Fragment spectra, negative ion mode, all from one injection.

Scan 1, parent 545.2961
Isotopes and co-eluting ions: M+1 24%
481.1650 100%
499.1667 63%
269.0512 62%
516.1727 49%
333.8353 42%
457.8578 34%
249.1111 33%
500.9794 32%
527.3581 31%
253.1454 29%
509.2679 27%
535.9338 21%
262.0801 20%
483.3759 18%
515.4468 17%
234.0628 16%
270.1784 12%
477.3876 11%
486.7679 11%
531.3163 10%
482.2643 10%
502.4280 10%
Tentative composition C27H45O11-. Some main peaks are unassigned, so the spectrum may be mixed. tR 69.5 min. Energy setting: 35.

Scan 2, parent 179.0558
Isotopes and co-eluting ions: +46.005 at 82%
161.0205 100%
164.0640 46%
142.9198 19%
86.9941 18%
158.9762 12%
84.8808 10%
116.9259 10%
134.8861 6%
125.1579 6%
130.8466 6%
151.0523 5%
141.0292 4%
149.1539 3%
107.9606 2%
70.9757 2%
Tentative composition C6H11O6-. This scan alone may not settle the call. Some main peaks are unassigned, so the spectrum may be mixed. tR 69.3 min. Energy setting: 35.

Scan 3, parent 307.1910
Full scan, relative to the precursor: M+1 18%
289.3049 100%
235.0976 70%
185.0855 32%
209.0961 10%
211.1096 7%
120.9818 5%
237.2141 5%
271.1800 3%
Tentative composition C18H27O4-. Some main peaks are unassigned, so the spectrum may be mixed. tR 69.6 min. Energy setting: 35.

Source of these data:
Listed for the study as a whole: Petroselinum crispum, blank sample
Acquired on: LTQ-FT (Thermo Fisher Scientific)
Sample metadata: cultivar: Paramount; treatment: cultivation shelf grown; tissue: shoot; organism: Petroselinum crispum
Project: LC-MS analysis of parsley
Accession: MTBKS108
